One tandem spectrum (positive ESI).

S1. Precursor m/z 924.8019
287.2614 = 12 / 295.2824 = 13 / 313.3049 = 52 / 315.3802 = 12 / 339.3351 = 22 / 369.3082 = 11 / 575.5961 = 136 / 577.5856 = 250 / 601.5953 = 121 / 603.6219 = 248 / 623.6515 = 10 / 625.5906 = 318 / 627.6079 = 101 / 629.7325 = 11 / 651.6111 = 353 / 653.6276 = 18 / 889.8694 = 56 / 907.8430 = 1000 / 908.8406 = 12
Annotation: Ion formula C59H106NO6+; adduct and structure open. A better scan would help confirm this. RT 1654 s.

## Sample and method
MS platform: LTQ Velos ETD
Study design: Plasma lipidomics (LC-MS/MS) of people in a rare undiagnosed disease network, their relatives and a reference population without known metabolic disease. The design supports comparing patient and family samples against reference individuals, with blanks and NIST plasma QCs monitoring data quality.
Method: LC-MS/MS lipidomics positive mode
Run type: pooled QC
Data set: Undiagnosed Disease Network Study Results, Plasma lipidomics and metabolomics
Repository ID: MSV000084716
